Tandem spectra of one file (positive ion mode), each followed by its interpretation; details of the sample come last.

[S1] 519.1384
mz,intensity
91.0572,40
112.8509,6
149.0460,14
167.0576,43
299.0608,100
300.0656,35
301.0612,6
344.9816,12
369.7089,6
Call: Likely siloxane background ion. Confidence 0.95. Retention 0.1 min.

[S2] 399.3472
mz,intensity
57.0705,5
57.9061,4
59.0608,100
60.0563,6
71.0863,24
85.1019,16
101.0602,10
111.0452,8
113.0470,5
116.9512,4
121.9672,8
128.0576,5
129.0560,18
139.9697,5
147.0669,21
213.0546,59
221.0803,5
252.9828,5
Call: Ion C24H47O4+, likely [M+H]+ of C24H46O4; structure open. Retention 0.1 min.

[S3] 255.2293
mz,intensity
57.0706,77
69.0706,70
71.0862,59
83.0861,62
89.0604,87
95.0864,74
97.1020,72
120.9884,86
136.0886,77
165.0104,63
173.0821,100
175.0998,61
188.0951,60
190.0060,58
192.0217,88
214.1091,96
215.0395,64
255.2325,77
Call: Not annotated. Retention 0.1 min.

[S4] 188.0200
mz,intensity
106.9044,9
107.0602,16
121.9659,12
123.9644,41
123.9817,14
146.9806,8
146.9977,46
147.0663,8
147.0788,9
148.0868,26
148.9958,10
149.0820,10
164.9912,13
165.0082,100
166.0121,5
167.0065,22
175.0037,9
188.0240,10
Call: Probably not a sample metabolite as such: calcium adduct ion, CaC3H11NO4Na+. Confidence 0.76. Retention 0.1 min.

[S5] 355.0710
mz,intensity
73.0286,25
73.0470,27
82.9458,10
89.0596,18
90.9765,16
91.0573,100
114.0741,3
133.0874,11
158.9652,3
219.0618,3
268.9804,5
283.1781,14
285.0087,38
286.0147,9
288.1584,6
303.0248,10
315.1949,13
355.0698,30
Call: Unassigned. Retention 0.2 min.

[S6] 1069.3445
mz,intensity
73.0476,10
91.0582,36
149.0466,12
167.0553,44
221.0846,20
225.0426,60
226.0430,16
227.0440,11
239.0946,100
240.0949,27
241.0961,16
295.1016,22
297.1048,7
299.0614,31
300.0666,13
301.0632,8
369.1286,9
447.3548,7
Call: Likely siloxane background ion. Confidence 0.95. Retention 0.2 min.

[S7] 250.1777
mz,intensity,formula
59.0498,2,C3H7O+
73.0289,2,C3H5O2+
79.0548,2,C6H7+
81.0703,4,C6H9+
109.8741,2,
123.0818,2,C8H11O+
188.0445,2,
204.8936,4,
250.1774,100,
Call: Best ion formula, uncertain: C15H24NO2+. A better scan would help confirm this. Confidence 0.65. Retention 0.2 min.

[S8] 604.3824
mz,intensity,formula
87.0441,51,C4H7O2+
90.9771,6,
121.0661,16,C8H9O+
128.9542,3,
158.9649,4,
163.0774,15,C10H11O2+
177.1300,100,
178.1338,18,
207.1016,66,C12H15O3+
208.1063,6,
219.1397,7,C14H19O2+
263.1386,6,
263.1635,87,C16H23O3+
264.1714,13,
269.2014,3,
276.2733,3,
360.2534,3,
567.0497,3,
Call: Ion formula C34H54NO8+; adduct and structure open. Likely class: Benzene and substituted derivatives. Confidence 0.98. Retention 0.2 min.

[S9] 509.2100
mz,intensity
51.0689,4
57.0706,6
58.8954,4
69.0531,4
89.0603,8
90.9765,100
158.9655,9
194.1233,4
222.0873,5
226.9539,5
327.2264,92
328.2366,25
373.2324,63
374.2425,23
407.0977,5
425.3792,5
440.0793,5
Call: Not annotated. Retention 0.3 min.

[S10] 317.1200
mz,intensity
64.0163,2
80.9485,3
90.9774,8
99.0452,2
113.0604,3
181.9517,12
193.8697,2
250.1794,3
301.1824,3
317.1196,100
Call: Best ion formula, uncertain: C12H22NaO8+. This ion alone may not settle the call. Retention 0.3 min.

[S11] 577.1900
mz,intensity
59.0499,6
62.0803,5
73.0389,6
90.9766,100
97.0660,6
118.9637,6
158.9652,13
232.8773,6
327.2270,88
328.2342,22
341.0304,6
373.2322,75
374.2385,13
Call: No confident match or formula. Retention 0.3 min.

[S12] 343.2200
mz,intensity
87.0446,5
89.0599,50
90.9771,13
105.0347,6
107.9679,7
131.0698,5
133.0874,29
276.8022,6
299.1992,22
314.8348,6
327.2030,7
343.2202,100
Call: Candidate ion formulas, none certain: C17H31N2O5+ 0.09. Retention 0.3 min.

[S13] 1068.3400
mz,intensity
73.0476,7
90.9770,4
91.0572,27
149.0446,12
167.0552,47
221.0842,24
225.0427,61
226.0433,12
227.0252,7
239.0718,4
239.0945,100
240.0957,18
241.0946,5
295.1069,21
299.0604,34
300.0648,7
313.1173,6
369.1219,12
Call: Likely siloxane background ion. Confidence 0.95. Retention 0.3 min.

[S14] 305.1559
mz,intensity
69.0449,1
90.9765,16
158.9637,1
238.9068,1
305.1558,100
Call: Ion formula C12H26NaO7+; adduct and structure open. This ion alone may not settle the call. Retention 0.3 min.

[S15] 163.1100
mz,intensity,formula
54.0343,13,
81.0447,14,
82.0525,7,
83.0604,3,
95.0602,5,
97.0521,3,
107.0491,100,C7H7O+ loss of C4H8
108.0521,8,
121.0640,3,
122.0713,40,
123.0552,5,
123.0789,6,C8H11O+ loss of C3H4
124.0871,11,
135.0804,59,C9H11O+ loss of C2H4
136.0846,8,
140.0818,8,
150.0659,3,
163.1116,33,C11H15O+ (precursor)
Call: Ion C11H15O+, likely [M+H]+ of C11H14O; structure open. Confidence 0.87. Retention 0.4 min.

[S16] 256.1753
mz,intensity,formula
62.9824,5,
80.9478,9,
89.0596,100,C4H9O2+
90.0638,4,
90.9774,4,
105.0702,4,
120.9884,7,
133.0859,66,C6H13O3+
134.0906,4,
151.0984,6,C6H15O4+
177.1127,7,C8H17O4+ loss of C2H9NO2
187.0053,4,
192.0215,4,
195.1254,5,
215.0384,5,
239.1269,4,
239.1485,75,C10H23O6+ loss of NH3
240.1513,11,
Call: Likely pentaethylene glycol, OCCOCCOCCOCCOCCO (C10H22O6, [M+NH4]+). Confidence 0.88. Retention 0.4 min.
Possible structures for C10H22O6 [M+NH4]+ (probability): pentaethylene glycol, OCCOCCOCCOCCOCCO (0.88); other (0.12)

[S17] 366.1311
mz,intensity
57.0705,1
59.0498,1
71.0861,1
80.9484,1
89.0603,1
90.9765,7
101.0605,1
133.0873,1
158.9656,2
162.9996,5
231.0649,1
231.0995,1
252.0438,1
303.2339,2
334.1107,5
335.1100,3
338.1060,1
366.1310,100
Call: No annotation. Retention 0.4 min.

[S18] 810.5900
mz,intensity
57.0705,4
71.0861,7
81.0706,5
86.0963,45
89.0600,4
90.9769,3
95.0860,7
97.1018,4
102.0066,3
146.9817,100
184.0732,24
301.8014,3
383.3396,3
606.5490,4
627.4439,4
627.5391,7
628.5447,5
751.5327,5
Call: Unassigned. Retention 0.4 min.

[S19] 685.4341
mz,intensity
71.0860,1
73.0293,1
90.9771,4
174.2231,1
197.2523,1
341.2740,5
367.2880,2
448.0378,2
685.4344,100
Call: Ion formula C42H63NaO4P+; adduct and structure open. This ion alone may not settle the call. Retention 0.4 min.

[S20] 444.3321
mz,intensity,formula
57.0703,46,C4H9+
73.0477,20,
89.0596,98,
90.9765,42,
91.0572,100,
121.0648,61,C8H9O+
133.0859,53,
149.0466,16,
158.9661,17,
165.0909,45,C10H13O2+
167.0557,48,C5H11O6+
225.0457,18,
233.1916,14,C16H25O+
315.1797,65,C16H27O6+
316.1884,17,
359.0284,64,
360.0345,19,
427.3122,20,
Call: Ion formula C24H46NO6+; adduct and structure open. Likely class: Benzene and substituted derivatives. A better scan would help confirm this. Confidence 0.95. Retention 0.4 min.

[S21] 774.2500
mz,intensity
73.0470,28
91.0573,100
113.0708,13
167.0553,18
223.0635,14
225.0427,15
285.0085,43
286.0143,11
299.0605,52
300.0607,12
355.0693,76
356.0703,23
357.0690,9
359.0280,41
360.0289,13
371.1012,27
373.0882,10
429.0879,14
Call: Likely siloxane background ion. Confidence 0.95. Retention 0.4 min.

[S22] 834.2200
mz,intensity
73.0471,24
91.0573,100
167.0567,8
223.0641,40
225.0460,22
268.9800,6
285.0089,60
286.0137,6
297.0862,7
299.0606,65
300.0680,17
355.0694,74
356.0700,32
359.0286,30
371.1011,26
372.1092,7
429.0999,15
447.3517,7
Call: Likely siloxane background ion. Confidence 0.95. Retention 0.5 min.

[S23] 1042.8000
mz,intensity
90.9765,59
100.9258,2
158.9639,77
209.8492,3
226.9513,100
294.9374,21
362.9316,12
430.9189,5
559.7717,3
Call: Probably not a sample metabolite as such: salt cluster ion, C15H11O26F6Na14+. Confidence 0.90. Retention 0.5 min.

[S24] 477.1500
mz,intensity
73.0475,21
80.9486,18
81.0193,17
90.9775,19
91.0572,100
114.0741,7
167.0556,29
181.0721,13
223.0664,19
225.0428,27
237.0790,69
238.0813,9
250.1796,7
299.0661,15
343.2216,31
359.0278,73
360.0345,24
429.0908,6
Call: Likely siloxane background ion. Confidence 0.95. Retention 0.5 min.

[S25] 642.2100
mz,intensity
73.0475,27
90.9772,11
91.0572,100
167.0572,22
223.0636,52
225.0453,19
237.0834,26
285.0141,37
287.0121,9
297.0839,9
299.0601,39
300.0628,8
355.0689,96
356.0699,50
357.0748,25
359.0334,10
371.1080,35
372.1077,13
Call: Likely siloxane background ion. Confidence 0.95. Retention 0.5 min.

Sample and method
Instrument: Q Exactive
Preparation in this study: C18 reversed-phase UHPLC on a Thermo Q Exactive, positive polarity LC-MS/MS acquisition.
Run type: pooled QC
Method: C18 RP-UHPLC, positive mode, Q Exactive
Data set: ONR HumanStudy
